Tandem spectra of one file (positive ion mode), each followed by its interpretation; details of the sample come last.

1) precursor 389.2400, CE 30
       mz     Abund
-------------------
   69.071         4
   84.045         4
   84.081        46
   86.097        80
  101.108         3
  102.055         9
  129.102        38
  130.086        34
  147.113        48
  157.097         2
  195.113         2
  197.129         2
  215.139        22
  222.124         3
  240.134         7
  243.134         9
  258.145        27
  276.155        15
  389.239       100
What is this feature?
[M+H]+ of C17H32N4O6; a weak lead is glutamylleucyllysine, CC(C)CC(NC(=O)C(N)CCC(=O)O)C(=O)NC(CCCCN)C(=O)O or something close to it. Class: Polypeptides.
Structure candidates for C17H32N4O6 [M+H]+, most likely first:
  glutamylleucyllysine, CC(C)CC(NC(=O)C(N)CCC(=O)O)C(=O)NC(CCCCN)C(=O)O 0.21
  leucylglutamyllysine, CC(C)CC(N)C(=O)NC(CCC(=O)O)C(=O)NC(CCCCN)C(=O)O 0.09
  glutamylisoleucyllysine, CCC(C)C(NC(=O)C(N)CCC(=O)O)C(=O)NC(CCCCN)C(=O)O 0.06
  IEK, CCC(C)C(N)C(=O)NC(CCC(=O)O)C(=O)NC(CCCCN)C(=O)O 0.04
  something else 0.60
Assigned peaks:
  69.071 C5H9+
  84.045 C4H6NO+
  84.081 C5H10N+
  86.097 C5H12N+
  101.108 C5H13N2+
  102.055 C4H8NO2+
  129.102 C6H13N2O+
  130.086 C6H12NO2+
  147.113 C6H15N2O2+
  215.139 C10H19N2O3+
  240.134 C11H18N3O3+
  243.134 C11H19N2O4+
  258.145 C11H20N3O4+
  276.155 C11H22N3O5+
  389.239 C17H33N4O6+ precursor

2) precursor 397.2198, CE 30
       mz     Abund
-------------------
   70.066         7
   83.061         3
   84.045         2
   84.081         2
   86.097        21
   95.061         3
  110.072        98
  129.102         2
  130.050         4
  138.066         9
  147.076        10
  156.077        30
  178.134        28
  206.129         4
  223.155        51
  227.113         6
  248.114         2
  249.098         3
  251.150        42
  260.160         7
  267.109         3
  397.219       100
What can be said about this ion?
[M+H]+ of C17H28N6O5; a weak lead is CC(C)CC(NC(=O)C(N)Cc1cnc[nH]1)C(=O)NC(CCC(N)=O)C(=O)O or something close to it. Class: Polypeptides.
Structure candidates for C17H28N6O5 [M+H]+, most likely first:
  CC(C)CC(NC(=O)C(N)Cc1cnc[nH]1)C(=O)NC(CCC(N)=O)C(=O)O 0.06
  CCC(C)C(NC(=O)C(N)Cc1cnc[nH]1)C(=O)NC(CCC(N)=O)C(=O)O 0.04
  something else 0.90
Assigned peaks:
  70.066 C4H8N+
  86.097 C5H12N+
  110.072 C5H8N3+
  130.050 C5H8NO3+
  138.066 C6H8N3O+
  147.076 C5H11N2O3+
  156.077 C6H10N3O2+
  178.134 C10H16N3+
  227.113 C9H15N4O3+
  251.150 C12H19N4O2+
  260.160 C11H22N3O4+
  397.219 C17H29N6O5+ precursor

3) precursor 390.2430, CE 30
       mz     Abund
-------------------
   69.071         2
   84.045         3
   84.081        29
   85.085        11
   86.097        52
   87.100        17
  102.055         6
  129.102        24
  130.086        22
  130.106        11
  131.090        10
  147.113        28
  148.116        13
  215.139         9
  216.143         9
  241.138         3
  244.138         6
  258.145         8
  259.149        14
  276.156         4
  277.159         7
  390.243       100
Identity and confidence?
[M+H]+ of C17H32N4O6; a weak lead is glutamylleucyllysine, CC(C)CC(NC(=O)C(N)CCC(=O)O)C(=O)NC(CCCCN)C(=O)O or something close to it. Class: Polypeptides. The selected precursor is its M+1 isotope peak.

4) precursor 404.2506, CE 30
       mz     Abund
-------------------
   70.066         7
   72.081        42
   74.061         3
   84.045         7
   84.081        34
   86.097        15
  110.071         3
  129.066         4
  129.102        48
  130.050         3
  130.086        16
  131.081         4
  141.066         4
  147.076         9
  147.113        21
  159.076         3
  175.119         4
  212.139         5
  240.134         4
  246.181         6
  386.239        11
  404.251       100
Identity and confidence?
Tentative composition C17H34N5O6+. Another ion of the same compound would help confirm this.
Assigned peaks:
  70.066 C4H8N+
  72.081 C4H10N+
  74.061 C3H8NO+
  84.045 C4H6NO+
  84.081 C5H10N+
  86.097 C5H12N+
  110.071 C5H8N3+
  129.066 C5H9N2O2+
  129.102 C6H13N2O+
  130.050 C5H8NO3+
  130.086 C6H12NO2+
  131.081 C5H11N2O2+
  141.066 C6H9N2O2+
  147.076 C5H11N2O3+
  147.113 C6H15N2O2+
  159.076 C6H11N2O3+
  175.119 C6H15N4O2+
  212.139 C10H18N3O2+
  240.134 C11H18N3O3+
  246.181 C11H24N3O3+
  386.239 C17H32N5O5+ loss of H2O
  404.251 C17H34N5O6+ precursor

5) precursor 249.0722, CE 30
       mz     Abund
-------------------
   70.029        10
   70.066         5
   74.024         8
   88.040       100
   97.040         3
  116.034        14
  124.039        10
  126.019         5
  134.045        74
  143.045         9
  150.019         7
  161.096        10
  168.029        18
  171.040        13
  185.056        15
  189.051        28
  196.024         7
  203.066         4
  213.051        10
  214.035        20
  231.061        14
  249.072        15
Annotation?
[M+H]+ of C8H12N2O7; a weak lead is Aspartyl-Aspartate, NC(CC(=O)O)C(=O)NC(CC(=O)O)C(=O)O or something close to it. Class: Carboxylic acids and derivatives.
Structure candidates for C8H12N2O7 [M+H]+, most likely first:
  Aspartyl-Aspartate, NC(CC(=O)O)C(=O)NC(CC(=O)O)C(=O)O 0.59
  something else 0.41
Assigned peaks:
  70.029 C3H4NO+
  70.066 C4H8N+
  74.024 C2H4NO2+
  88.040 C3H6NO2+
  116.034 C4H6NO3+
  124.039 C6H6NO2+
  126.019 C5H4NO3+
  134.045 C4H8NO4+
  143.045 C5H7N2O3+
  150.019 C7H4NO3+ loss of CH9NO4
  168.029 C7H6NO4+ loss of CH7NO3
  171.040 C6H7N2O4+ loss of C2H6O3
  185.056 C7H9N2O4+ loss of CH2O2 + H2O
  189.051 C6H9N2O5+ loss of C2H4O2
  196.024 C8H6NO5+ loss of 2 H2O + NH3
  213.051 C8H9N2O5+ loss of 2 H2O
  214.035 C8H8NO6+ loss of H2O + NH3
  231.061 C8H11N2O6+ loss of H2O
  249.072 C8H13N2O7+ precursor

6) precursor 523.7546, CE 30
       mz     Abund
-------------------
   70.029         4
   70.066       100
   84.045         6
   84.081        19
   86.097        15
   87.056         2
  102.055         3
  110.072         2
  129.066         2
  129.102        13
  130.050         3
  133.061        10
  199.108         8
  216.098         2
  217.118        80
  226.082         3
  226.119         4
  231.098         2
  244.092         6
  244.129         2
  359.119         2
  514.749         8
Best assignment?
Fragments with one fitting formula: 129.102 C6H13N2O+, 86.097 C5H12N+. Possible markers: 86.097 (leucine or isoleucine immonium).

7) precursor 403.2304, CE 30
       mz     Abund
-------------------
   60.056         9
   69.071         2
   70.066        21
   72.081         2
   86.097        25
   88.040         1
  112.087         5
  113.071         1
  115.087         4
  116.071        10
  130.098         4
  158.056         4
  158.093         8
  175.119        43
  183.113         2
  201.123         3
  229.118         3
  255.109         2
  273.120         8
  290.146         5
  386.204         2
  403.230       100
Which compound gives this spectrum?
[M+H]+ of C16H30N6O6; a weak lead is Asp-Ile-Arg, CCC(C)C(NC(=O)C(N)CC(=O)O)C(=O)NC(CCCN=C(N)N)C(=O)O or something close to it. Class: Polypeptides.
Assigned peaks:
  69.071 C5H9+
  70.066 C4H8N+
  72.081 C4H10N+
  86.097 C5H12N+
  112.087 C5H10N3+
  115.087 C5H11N2O+
  116.071 C5H10NO2+
  130.098 C5H12N3O+
  158.056 C5H8N3O3+
  158.093 C6H12N3O2+
  175.119 C6H15N4O2+
  201.123 C9H17N2O3+
  229.118 C10H17N2O4+
  255.109 C10H15N4O4+
  273.120 C10H17N4O5+
  290.146 C10H20N5O5+
  403.230 C16H31N6O6+ precursor

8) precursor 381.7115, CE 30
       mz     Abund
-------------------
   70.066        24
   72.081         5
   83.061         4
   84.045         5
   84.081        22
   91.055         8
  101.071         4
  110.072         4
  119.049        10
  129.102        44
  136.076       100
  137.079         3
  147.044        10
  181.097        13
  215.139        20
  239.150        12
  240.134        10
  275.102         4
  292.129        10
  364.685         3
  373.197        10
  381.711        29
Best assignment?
Fragments with one fitting formula: 136.076 C8H10NO+, 129.102 C6H13N2O+, 91.055 C7H7+. Possible markers: 136.076 (tyrosine immonium).
